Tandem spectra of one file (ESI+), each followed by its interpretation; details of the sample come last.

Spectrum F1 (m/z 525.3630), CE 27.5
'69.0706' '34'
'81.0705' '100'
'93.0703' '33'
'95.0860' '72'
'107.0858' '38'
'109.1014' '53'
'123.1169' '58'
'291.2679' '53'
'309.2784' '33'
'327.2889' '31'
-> Small ions: 123.1169 C9H15+, 109.1014 C8H13+, 107.0858 C8H11+, 95.0860 C7H11+, 81.0705 C6H9+. Formula: undetermined. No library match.

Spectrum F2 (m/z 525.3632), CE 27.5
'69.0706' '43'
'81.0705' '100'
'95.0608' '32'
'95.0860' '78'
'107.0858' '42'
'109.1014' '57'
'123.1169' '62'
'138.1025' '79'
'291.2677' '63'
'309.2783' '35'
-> Small ions: 138.1025 C7H12N3+, 123.1169 C9H15+, 109.1014 C8H13+, 95.0860 C7H11+, 81.0705 C6H9+. Formula: undetermined. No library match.

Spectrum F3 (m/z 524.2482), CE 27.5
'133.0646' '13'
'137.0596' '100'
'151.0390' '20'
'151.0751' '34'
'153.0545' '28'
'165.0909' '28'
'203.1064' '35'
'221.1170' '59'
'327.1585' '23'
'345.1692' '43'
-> [M+NH4]+ of C26H34O10; a weak lead is COc1cc(C2OC(c3ccc(OC4OC(CO)C(O)C(O)C4O)c(OC)c3)C(C)C2C)ccc1O or something close to it. Class: Lignan glycosides. Confidence 0.51.
Structure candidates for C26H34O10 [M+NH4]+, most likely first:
  COc1cc(C2OC(c3ccc(OC4OC(CO)C(O)C(O)C4O)c(OC)c3)C(C)C2C)ccc1O: 0.27
  other: 0.73

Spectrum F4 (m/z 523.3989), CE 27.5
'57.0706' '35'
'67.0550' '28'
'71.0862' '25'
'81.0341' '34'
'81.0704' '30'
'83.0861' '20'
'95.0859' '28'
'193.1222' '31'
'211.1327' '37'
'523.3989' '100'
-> Tentative composition C31H55O6+. Confidence 0.81.

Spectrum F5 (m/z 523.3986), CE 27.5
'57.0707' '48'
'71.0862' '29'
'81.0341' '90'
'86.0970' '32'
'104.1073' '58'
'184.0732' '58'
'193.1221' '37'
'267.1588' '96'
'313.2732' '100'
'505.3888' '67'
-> Neutral losses: H2O to 505.3888. Small ions: 104.1073 C5H14NO+, 86.0970 C5H12N+, 81.0341 C5H5O+. Possible markers: 104.1073 (choline). Formula: undetermined. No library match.

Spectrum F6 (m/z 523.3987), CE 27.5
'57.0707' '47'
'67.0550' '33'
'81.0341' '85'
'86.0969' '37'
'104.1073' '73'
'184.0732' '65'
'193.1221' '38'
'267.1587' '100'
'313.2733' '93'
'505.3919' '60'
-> Small ions: 104.1073 C5H14NO+, 86.0969 C5H12N+, 81.0341 C5H5O+. Possible markers: 104.1073 (choline). Formula: undetermined. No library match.

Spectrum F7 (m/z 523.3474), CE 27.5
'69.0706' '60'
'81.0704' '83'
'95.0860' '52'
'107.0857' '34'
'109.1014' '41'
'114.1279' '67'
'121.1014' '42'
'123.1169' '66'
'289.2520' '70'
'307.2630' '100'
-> Small ions: 123.1169 C9H15+, 121.1014 C9H13+, 114.1279 C7H16N+, 95.0860 C7H11+, 81.0704 C6H9+. Formula: undetermined. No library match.

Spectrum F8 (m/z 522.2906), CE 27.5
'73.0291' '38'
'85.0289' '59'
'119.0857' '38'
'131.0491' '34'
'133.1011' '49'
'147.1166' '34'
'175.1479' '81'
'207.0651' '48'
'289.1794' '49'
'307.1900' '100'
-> Likely formula C24H40O11 ([M+NH4]+, ion C24H44NO11+). Confidence 0.92.

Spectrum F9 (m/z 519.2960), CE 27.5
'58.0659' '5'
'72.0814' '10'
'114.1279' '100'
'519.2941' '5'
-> Tentative composition C30H39N4O4+. Class: Carboxylic acids and derivatives. Confidence 0.71.
Structure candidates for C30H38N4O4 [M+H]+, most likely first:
  CCC(C)C(C(=O)N1CCC2Oc3ccc(cc3)C=CNC(=O)C(Cc3ccccc3)NC(=O)C21)N(C)C (in silico): 0.12
  other: 0.88

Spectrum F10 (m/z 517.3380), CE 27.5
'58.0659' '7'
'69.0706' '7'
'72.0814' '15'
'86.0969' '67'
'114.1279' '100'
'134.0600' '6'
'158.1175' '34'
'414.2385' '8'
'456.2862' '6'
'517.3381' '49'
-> Fragments: 158.1175 C8H16NO2+, 114.1279 C7H16N+, 86.0969 C5H12N+. Likely formula C28H44N4O5 ([M+H]+, ion C28H45N4O5+). Class: Carboxylic acids and derivatives. Confidence 0.81.

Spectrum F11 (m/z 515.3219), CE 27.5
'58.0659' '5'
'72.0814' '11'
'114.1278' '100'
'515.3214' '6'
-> Tentative composition C28H43N4O5+. Confidence 0.62.
Structure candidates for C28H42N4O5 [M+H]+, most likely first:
  CCC(C)C1NC(=O)C2C(CCN2C(=O)C(C(C)CC)N(C)C)Oc2ccc(OC)c(c2)C=CNC1=O: 0.26
  CCC(C)C1NC(=O)C2C(CCN2C(=O)C(CC(C)C)N(C)C)Oc2ccc(OC)c(c2)C=CNC1=O: 0.05
  COc1ccc2cc1C=CNC(=O)C(CC(C)C)NC(=O)C1C(CCN1C(=O)C(CC(C)C)N(C)C)O2: 0.05
  other: 0.64

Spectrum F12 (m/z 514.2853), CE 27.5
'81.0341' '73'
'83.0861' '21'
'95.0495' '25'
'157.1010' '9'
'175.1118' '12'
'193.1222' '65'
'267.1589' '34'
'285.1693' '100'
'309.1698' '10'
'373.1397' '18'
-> Likely formula C22H40O12 ([M+NH4]+, ion C22H44NO12+). Confidence 0.96.

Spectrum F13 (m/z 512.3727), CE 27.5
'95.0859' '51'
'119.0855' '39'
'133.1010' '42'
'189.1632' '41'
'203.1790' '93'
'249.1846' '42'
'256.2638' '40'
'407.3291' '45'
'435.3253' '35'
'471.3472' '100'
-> Tentative composition C32H50NO4+. Confidence 0.83.

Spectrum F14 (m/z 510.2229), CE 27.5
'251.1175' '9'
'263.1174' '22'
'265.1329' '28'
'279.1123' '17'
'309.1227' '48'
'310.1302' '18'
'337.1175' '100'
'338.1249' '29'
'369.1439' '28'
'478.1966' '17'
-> Fragments: 369.1439 C20H21N2O5+, 338.1249 C16H20NO7+, 265.1329 C17H17N2O+. Tentative composition C27H32N3O7+.

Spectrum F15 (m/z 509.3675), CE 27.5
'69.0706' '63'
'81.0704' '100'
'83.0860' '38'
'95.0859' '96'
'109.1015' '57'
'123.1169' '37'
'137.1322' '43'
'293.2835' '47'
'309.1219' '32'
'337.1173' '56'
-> Tentative composition C26H53O9+. Confidence 0.58.

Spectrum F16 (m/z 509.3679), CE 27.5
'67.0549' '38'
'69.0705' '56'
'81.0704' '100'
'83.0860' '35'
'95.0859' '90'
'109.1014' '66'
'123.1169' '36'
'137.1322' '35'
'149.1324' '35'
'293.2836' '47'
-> Fragments: 123.1169 C9H15+, 109.1014 C8H13+, 95.0859 C7H11+, 81.0704 C6H9+, 69.0705 C5H9+, 67.0549 C5H7+. Tentative composition C26H53O9+. Confidence 0.58.

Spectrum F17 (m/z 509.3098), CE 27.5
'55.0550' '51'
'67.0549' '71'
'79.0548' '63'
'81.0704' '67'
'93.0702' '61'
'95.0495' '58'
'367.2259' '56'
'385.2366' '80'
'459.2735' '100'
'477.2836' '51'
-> Tentative composition C28H45O8+. Confidence 0.78.

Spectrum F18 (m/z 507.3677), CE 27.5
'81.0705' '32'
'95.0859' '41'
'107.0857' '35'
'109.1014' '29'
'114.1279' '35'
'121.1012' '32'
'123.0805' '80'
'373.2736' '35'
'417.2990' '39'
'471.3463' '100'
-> Assigned ions: 471.3463 C30H47O4+, 123.0805 C8H11O+, 95.0859 C7H11+. Likely formula C30H50O6 ([M+H]+, ion C30H51O6+). Confidence 0.74.

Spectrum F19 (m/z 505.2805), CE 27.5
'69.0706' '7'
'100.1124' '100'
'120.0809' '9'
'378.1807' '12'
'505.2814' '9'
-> Assigned ions: 378.1807 C22H24N3O3+, 120.0809 C8H10N+, 100.1124 C6H14N+, 69.0706 C5H9+. Tentative composition C29H37N4O4+. Confidence 0.75.

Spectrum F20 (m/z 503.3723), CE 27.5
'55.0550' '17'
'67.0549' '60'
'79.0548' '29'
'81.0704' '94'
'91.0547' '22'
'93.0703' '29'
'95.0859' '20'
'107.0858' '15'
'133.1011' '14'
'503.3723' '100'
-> Tentative composition C31H51O5+. Confidence 0.77.

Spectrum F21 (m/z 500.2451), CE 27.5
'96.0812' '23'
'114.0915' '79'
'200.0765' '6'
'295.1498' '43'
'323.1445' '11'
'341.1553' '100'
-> Small ions: 114.0915 C6H12NO+, 96.0812 C6H10N+. Formula: undetermined. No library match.

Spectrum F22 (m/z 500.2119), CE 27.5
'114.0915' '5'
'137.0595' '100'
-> [M+NH4]+ of C23H30O11; a weak lead is COc1cc(C(CO)C(O)c2ccc(OC3OC(CO)C(O)C(O)C3O)c(OC)c2)ccc1O or something close to it. Confidence 0.50.
Structure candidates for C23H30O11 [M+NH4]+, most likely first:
  Hovetrichoside A, COc1cc(C(CO)C(OC2OC(CO)C(O)C(O)C2O)c2ccc(O)c(OC)c2)ccc1O: 0.12
  COc1cc(C(CO)C(O)c2ccc(OC3OC(CO)C(O)C(O)C3O)c(OC)c2)ccc1O: 0.11
  other: 0.77

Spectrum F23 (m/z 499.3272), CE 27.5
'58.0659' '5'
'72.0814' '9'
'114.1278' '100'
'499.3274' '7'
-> Tentative composition C28H43N4O4+. Class: Carboxylic acids and derivatives. Confidence 0.81.

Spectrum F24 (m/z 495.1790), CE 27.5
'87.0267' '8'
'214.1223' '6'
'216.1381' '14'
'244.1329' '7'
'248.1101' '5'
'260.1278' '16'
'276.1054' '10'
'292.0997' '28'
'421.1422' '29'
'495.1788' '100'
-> Neutral losses: C8H13NO5 to 292.0997. Tentative formulas, best first: C23H31N2O8S+ (score 0.77, explains 91%). If right, neutral C23H30N2O8S, [M+H]+. Assuming C23H31N2O8S+: fragments: 421.1422 C20H25N2O6S+, 292.0997 C15H18NO3S+, 260.1278 C15H18NO3+. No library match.

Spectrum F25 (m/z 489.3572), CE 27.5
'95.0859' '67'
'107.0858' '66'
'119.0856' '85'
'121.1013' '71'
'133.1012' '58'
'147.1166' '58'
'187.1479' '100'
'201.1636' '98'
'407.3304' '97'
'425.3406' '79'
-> [M+H]+ of C30H48O5; probably euscaphic acid, CC1CCC2(C(=O)O)CCC3(C)C(=CCC4C5(C)CC(O)C(O)C(C)(C)C5CCC43C)C2C1(C)O or a near isomer. Class: Prenol lipids. Confidence 0.89.
Structure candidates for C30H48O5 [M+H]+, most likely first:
  euscaphic acid, CC1CCC2(C(=O)O)CCC3(C)C(=CCC4C5(C)CC(O)C(O)C(C)(C)C5CCC43C)C2C1(C)O: 0.47
  arjunic acid, CC1(C)CCC2(C(=O)O)CCC3(C)C(=CCC4C5(C)CC(O)C(O)C(C)(C)C5CCC43C)C2C1O: 0.07
  CC(C(=O)O)C1(O)CCC2C3=CCC4C5(C)CC(O)C(O)C(C)(C)C5CCC4(C)C3(C)CCC21C: 0.04
  CC1(C)CCC2(C(=O)O)CCC3(C)C(=CCC4C5(C)CC(O)C(O)C(C)(C)C5CCC43C)C2(O)C1: 0.04
  other: 0.38

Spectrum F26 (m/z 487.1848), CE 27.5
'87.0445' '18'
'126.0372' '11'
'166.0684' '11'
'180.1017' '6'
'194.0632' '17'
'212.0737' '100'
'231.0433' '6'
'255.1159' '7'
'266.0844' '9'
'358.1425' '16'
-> Neutral losses: C5H7NO3 to 358.1425. Likely formula C20H30N4O8S ([M+H]+, ion C20H31N4O8S+). Class: Carboxylic acids and derivatives. Confidence 0.80.

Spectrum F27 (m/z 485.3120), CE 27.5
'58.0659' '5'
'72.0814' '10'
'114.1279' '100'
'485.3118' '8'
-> Tentative composition C27H41N4O4+. Class: Carboxylic acids and derivatives. Confidence 0.53.
Structure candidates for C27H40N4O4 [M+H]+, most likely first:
  CCC(C)C1NC(=O)C2C(CCN2C(=O)C(CC(C)C)N(C)C)Oc2ccc(cc2)C=CNC1=O: 0.09
  CC(C)CC(C(=O)NC1C(=O)N2CCCC2C(=O)NC=Cc2ccc(cc2)OC1C(C)C)N(C)C: 0.08
  CCC(C)C1NC(=O)C2C(CCN2C(=O)C(C(C)CC)N(C)C)Oc2ccc(cc2)C=CNC1=O: 0.07
  other: 0.76

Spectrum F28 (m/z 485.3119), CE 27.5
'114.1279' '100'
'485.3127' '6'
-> Small ions: 114.1279 C7H16N+. Tentative formulas, best first: C27H41N4O4+ (score 0.13, explains 81%). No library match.

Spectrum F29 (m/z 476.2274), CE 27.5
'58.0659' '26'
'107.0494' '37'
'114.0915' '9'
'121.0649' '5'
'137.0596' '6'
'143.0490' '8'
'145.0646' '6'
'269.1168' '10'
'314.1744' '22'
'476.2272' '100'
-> Tentative composition C25H34NO8+. Confidence 0.82.
Structure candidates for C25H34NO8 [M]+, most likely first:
  COc1cc2c(cc1O)C(Cc1ccc(OC3OC(CO)C(O)C(O)C3O)cc1)[N+](C)(C)CC2: 0.18
  other: 0.82

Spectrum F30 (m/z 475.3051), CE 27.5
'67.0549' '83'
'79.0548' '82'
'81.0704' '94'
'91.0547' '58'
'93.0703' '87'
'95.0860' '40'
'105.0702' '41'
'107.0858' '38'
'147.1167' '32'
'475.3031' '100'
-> Small ions: 105.0702 C8H9+, 93.0703 C7H9+, 91.0547 C7H7+, 81.0704 C6H9+, 79.0548 C6H7+. Possible markers: 91.0547 (benzyl or tropylium). Formula: undetermined. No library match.

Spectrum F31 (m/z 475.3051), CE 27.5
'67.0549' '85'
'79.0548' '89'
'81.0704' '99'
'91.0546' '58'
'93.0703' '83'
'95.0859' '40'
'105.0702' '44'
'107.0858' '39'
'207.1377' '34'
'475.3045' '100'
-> Tentative composition C28H43O6+. Confidence 0.59.

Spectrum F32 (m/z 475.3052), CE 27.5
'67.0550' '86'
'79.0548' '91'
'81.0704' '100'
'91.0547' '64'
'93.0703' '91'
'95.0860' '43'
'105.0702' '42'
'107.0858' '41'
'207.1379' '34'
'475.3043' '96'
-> Main product ions: 93.0703 C7H9+, 81.0704 C6H9+, 79.0548 C6H7+, 67.0550 C5H7+. Tentative composition C28H43O6+. Confidence 0.59.

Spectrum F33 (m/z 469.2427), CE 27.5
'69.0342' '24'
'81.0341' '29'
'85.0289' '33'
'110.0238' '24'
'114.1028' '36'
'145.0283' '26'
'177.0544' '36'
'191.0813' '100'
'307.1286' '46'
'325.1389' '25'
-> Fragments: 177.0544 C10H9O3+, 145.0283 C9H5O2+, 85.0289 C4H5O2+, 81.0341 C5H5O+. Tentative composition C24H37O9+. Confidence 0.61.

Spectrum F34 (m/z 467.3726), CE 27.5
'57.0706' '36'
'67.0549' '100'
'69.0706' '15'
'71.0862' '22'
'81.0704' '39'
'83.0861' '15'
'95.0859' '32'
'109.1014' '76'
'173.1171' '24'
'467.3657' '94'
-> Small ions: 173.1171 C9H17O3+, 109.1014 C8H13+, 95.0859 C7H11+, 83.0861 C6H11+, 81.0704 C6H9+. Formula: undetermined. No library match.

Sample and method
Species named by the depositors: Ziziphus jujuba
MS platform: Q Exactive
Study: Reference metabolome of Ziziphus jujuba, several tissues, redundant spectra removed
